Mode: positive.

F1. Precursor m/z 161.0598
**50-100%** 161.0605 [precursor]
**20-50%** 133.0641 [C9H9O+ loss of CO]
**5-20%** 118.0410
**0-5%** 74.9384 80.9983 [C4HO2+ loss of C6H8] 89.0398 [C7H5+ loss of C3H4O2] 103.0589 105.0748 107.0483 [C7H7O+ loss of C3H2O] 117.9567 119.0430 124.9290 134.0687 141.0018 143.9966 144.9715 150.9584
Which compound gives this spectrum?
C10H9O2+; most likely C10H8O2 as [M+H]+. No structure assigned. A better scan would help confirm this. It comes off at 7.5 min.
Possible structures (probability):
- 3-ethynyl-2-methoxybenzaldehyde, C#Cc1cccc(C=O)c1OC as [M+H]+, p=7%
- 4-Methylcoumarin, Cc1cc(=O)oc2ccccc12 as [M+H]+, p=5%
- 2-methyl-1H-indene-4,7-dione, CC1=CC2=C(C1)C(=O)C=CC2=O as [M+H]+, p=4%
- 3-Methoxycinnamic acid, COc1cccc(C=CC(=O)O)c1 as [M+H-H2O]+, p=3%
- none of these, p=81%

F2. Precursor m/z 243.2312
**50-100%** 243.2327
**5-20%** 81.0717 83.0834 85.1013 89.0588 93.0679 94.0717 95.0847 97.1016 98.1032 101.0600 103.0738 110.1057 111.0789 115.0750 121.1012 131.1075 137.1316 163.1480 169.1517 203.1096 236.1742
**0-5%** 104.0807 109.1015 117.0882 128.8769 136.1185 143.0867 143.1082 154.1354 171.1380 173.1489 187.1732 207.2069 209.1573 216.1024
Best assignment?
The ion is C15H31O2+. It comes off at 7.6 min.

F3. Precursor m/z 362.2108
**50-100%** 232.0752 [C16H10NO+] 250.0856 [C16H12NO2+]
**20-50%** 105.0352 204.0809 [C15H10N+] 233.0774
**5-20%** 99.0782 113.1362 125.1001 129.0327 [C9H5O+] 147.0420 149.1370 151.0536 [C12H7+] 153.0760 167.0846 [C13H11+] 176.0584 177.0719 178.0803 179.0837 [C14H11+] 181.0692 182.0889 203.0744 205.0821 207.1010 221.1136 234.0785 249.9394 251.0870 268.0993 283.1840 302.2273 340.6850 343.2325 345.1909 347.2660 360.3187
**0-5%** 115.0771
Best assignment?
Tentatively Octocrylene, CCCCC(CC)COC(=O)C(C#N)=C(c1ccccc1)c1ccccc1 (C24H27NO2, [M+H]+). A better scan would help confirm this. It comes off at 7.6 min.
Possible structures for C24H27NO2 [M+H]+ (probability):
- Octocrylene, CCCCC(CC)COC(=O)C(C#N)=C(c1ccccc1)c1ccccc1, p=53%
- octyl 2-cyano-3,3-diphenylprop-2-enoate, CCCCCCCCOC(=O)C(C#N)=C(c1ccccc1)c1ccccc1, p=3%
- none of these, p=44%

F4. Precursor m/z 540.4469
**50-100%** 523.4188 [C28H59O8+ loss of NH3] 540.4483 [precursor]
**20-50%** 133.0870
**5-20%** 89.0593 113.1311 [C8H17+] 117.0918 [C6H13O2+] 155.1811 177.1117 221.1427 283.2601 285.2783 [C18H37O2+] 327.2034 [C14H31O8+] 524.4229 525.4286
**0-5%** 95.0827 111.0630 127.1482 [C9H19+] 134.0897 141.1647 [C10H21+] 228.0907 241.2634 282.2480 284.2645 299.1489 309.1890 329.3076 395.2221 415.2128 435.3670 [C24H51O6+] 454.1665 501.2016 502.0653 508.2220 524.4995 526.4271 538.3362
Which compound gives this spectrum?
Tentative composition C28H62NO8+. This ion alone may not settle the call. It comes off at 7.6 min.

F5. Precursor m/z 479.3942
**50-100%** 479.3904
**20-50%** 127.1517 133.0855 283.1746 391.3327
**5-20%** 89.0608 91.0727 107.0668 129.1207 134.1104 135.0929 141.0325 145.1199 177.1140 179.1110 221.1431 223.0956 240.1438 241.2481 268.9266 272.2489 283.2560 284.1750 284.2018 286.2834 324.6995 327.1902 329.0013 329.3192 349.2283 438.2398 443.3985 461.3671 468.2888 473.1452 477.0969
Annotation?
Tentative composition C26H55O7+. It comes off at 7.6 min.

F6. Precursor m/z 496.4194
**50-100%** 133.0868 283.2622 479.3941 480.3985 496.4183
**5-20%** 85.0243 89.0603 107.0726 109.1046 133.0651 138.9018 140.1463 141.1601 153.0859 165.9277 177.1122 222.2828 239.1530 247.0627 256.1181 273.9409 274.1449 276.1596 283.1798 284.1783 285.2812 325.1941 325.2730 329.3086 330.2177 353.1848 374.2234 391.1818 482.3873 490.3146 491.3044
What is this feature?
Tentative composition C26H58NO7+. It comes off at 7.6 min.

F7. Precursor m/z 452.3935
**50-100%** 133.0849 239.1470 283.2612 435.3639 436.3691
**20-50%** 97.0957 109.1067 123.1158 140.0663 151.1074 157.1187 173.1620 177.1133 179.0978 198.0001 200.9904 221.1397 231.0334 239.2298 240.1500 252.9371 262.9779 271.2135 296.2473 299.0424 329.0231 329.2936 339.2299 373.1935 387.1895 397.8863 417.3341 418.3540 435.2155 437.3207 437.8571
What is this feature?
Tentative composition C24H54NO6+. Much of the strong signal is not assigned to this ion. It comes off at 7.7 min.

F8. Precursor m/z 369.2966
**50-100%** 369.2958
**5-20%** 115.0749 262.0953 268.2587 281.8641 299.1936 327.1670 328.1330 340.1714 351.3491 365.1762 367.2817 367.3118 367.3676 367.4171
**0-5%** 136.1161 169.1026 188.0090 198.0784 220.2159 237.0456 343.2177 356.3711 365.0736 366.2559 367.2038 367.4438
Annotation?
Tentative composition C20H42NaO4+. This ion alone may not settle the call. It comes off at 7.7 min.

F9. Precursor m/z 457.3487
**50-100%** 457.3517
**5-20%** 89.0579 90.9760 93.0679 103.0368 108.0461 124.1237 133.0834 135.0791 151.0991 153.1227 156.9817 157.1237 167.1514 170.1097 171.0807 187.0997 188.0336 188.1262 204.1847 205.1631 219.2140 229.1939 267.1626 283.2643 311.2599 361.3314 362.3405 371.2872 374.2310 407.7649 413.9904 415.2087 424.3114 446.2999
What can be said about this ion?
Tentative composition C24H50NaO6+. This ion alone may not settle the call. It comes off at 7.7 min.

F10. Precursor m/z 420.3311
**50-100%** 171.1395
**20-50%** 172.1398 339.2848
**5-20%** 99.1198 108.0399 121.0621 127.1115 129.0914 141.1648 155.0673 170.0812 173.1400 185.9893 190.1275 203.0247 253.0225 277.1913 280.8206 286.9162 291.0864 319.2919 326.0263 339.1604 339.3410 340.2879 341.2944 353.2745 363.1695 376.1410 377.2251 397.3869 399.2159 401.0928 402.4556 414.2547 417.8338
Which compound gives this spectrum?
Tentative composition C22H46NO6+. A better scan would help confirm this. It comes off at 7.7 min.

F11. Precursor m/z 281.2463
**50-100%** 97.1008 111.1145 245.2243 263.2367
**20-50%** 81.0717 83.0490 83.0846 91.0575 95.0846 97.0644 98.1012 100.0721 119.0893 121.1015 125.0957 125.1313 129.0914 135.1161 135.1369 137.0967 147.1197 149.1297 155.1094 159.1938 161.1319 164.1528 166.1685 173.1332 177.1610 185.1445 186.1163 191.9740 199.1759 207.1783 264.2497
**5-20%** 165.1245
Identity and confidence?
The ion is C18H33O2+. Much of the strong signal is not assigned to this ion. It comes off at 7.7 min.

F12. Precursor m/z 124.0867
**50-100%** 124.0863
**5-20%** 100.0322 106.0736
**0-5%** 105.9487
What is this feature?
Tentative composition C6H10N3+. A better scan would help confirm this. It comes off at 7.7 min.

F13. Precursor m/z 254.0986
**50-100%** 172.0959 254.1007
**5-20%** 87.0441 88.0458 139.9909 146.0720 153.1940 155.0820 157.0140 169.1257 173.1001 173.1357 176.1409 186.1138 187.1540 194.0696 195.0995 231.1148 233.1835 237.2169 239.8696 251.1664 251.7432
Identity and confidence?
Tentative composition C10H17NNaO5+. A better scan would help confirm this. It comes off at 7.8 min.

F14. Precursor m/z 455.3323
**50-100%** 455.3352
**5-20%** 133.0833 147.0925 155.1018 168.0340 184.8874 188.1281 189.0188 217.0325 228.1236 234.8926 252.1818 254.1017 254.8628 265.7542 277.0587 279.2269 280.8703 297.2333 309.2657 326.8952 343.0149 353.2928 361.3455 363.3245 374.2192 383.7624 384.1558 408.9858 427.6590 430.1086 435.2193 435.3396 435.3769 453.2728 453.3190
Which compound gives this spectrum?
Tentative composition C24H48NaO6+. This ion alone may not settle the call. It comes off at 7.8 min.

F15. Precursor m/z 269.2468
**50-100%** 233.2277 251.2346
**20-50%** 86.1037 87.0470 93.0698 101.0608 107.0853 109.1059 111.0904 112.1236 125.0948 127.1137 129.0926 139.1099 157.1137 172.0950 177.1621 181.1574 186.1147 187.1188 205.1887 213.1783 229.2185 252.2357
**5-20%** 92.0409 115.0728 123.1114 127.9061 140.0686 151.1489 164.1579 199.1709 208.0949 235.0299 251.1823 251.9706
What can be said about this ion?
Tentative composition C17H33O2+. Much of the strong signal is not assigned to this ion. It comes off at 7.8 min.

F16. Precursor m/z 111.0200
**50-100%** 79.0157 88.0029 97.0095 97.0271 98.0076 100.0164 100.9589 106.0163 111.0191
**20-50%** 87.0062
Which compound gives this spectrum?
Tentative composition C2H8O3P+. A better scan would help confirm this. Much of the strong signal is not assigned to this ion. It comes off at 7.8 min.

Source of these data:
Sample origin: Homo sapiens
Mass spectrometer: maXis
Sample: material: skin swab, Arm; clinical group: healthy; treatment: personal products before study; method: C18 positive ESI, maXis Q-TOF; time: week 0
Project: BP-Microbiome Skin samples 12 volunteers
